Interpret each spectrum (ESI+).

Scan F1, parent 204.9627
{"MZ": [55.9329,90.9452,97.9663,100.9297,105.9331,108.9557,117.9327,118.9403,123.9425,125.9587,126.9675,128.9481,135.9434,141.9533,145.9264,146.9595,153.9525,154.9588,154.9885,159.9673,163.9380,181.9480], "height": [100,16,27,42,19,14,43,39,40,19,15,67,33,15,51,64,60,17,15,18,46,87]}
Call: Reads as inorganic or metal-containing ion. Elutes at 1.8 min.

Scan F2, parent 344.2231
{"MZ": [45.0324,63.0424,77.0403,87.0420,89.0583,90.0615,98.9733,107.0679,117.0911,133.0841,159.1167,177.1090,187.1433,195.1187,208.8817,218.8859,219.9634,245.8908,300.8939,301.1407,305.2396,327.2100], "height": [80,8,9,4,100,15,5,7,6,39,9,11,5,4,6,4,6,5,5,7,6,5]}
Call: Fragments with one fitting formula: 159.1167 C12H15+, 117.0911 C6H13O2+. Formula: undetermined. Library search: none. Elutes at 5.1 min.

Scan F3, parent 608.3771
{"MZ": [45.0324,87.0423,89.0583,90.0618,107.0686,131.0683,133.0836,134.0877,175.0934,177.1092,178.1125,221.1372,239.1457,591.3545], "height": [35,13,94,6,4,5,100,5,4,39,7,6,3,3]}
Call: Composition C26H58NO14+; not identified further. A better scan would help confirm this. Much of the strong signal is not assigned to this ion. Elutes at 5.8 min.

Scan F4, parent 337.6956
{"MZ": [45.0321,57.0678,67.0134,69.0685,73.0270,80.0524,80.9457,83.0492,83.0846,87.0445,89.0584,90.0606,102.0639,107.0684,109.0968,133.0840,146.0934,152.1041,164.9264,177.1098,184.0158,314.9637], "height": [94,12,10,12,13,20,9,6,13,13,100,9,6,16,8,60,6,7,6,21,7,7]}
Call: Fragments with one fitting formula: 87.0445 C4H7O2+, 83.0846 C6H11+. Formula: undetermined. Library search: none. Elutes at 5.9 min.

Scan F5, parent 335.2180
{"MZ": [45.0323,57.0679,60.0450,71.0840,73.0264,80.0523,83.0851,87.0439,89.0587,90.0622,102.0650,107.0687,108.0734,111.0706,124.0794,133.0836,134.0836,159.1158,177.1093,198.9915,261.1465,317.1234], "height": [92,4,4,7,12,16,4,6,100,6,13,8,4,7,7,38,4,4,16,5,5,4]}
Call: Tentative composition C20H31O4+. Elutes at 5.9 min.

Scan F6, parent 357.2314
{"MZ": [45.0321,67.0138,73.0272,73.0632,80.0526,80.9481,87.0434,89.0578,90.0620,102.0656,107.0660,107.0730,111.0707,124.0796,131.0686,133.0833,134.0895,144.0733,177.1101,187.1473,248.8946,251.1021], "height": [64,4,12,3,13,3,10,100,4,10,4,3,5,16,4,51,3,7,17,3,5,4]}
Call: Fragments with one fitting formula: 102.0656 C3H8N3O+, 87.0434 C4H7O2+. Formula: undetermined. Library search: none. Elutes at 6.0 min.

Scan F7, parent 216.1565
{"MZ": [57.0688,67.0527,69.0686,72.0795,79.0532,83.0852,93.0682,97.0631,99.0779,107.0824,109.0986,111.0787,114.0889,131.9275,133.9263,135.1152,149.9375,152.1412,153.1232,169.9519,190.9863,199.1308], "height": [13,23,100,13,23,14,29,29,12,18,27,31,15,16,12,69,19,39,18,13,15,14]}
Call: Losses from the precursor: NH3 to 199.1308, CH2O2 + H2O to 152.1412. Formula: undetermined. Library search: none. Elutes at 6.4 min.

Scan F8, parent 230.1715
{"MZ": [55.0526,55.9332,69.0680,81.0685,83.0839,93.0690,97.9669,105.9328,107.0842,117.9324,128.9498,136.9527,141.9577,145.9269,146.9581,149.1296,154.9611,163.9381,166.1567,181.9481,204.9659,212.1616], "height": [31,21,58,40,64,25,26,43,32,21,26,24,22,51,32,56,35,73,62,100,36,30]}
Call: Losses from the precursor: H2O to 212.1616, CH2O2 + H2O to 166.1567. Formula: undetermined. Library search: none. Elutes at 6.8 min.

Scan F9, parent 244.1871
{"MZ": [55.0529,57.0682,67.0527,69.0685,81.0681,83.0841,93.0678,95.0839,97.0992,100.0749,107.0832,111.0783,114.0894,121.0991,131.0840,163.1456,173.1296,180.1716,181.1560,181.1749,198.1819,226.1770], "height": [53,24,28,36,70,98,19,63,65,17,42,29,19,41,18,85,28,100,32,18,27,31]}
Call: Formula: undetermined. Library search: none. Elutes at 7.2 min.

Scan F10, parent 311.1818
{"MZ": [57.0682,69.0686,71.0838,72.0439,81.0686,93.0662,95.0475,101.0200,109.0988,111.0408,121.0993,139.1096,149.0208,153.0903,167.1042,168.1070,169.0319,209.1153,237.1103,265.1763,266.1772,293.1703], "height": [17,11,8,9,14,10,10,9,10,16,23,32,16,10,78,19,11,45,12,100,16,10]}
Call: Fragments with one fitting formula: 72.0439 C3H6NO+. Ranked ion formulas (unconfirmed): C15H28NaO5+ (71% of fragment height). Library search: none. Elutes at 8.2 min.

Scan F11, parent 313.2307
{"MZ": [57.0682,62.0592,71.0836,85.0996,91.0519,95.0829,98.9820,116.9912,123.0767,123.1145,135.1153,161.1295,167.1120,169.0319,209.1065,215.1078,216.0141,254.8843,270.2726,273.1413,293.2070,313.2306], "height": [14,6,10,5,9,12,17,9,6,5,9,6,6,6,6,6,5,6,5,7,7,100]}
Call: Fragments with one fitting formula: 62.0592 C2H8NO+. Formula: undetermined. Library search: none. Elutes at 8.9 min.

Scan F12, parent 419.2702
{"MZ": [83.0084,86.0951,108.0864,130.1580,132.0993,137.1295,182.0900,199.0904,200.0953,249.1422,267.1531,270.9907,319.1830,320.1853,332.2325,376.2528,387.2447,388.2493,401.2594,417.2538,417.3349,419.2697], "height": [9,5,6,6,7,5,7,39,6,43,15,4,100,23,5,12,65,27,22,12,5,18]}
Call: Fragments with one fitting formula: 130.1580 C8H20N+. Ranked ion formulas (unconfirmed): C24H39N2O2S+ (59% of fragment height). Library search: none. Elutes at 8.9 min.

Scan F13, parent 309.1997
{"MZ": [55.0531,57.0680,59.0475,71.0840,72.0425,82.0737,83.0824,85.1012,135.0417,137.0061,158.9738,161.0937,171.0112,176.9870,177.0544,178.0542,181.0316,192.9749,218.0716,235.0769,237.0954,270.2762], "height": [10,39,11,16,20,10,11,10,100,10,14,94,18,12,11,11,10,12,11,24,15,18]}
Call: Fragments with one fitting formula: 85.1012 C6H13+. Formula: undetermined. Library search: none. Elutes at 9.7 min.

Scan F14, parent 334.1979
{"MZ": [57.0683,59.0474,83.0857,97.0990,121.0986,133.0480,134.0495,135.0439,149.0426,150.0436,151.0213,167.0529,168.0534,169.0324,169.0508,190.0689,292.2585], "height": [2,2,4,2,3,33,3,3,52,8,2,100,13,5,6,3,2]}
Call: Reads as siloxane background ion. Elutes at 10.2 min.

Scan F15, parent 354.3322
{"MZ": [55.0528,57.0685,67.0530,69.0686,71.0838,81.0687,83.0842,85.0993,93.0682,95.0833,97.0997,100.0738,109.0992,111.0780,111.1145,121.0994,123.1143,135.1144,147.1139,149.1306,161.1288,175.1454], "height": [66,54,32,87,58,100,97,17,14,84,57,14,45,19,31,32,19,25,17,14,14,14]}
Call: Formula: undetermined. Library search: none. Elutes at 10.3 min.

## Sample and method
Organism or sample type: Taonia atomaria
Acquired on: LCMS q-Tof
Study design: Surface metabolome of the brown alga Taonia atomaria was monitored monthly from February to July 2017 at five Mediterranean sites with different trace metal contamination. The study relates surface metabolite profiles to season, site, and environmental parameters such as temperature and copper.
Preparation in this study: Fronds dipped 5 s in methanol; UHPLC (Kinetex phenylhexyl) with Bruker QToF Impact II, positive ESI; XCMS processing.
Extract: methanol, 5 s dip
Material: algal surface extract
Project: Taonia atomaria surface metabolome 2017 monitoring
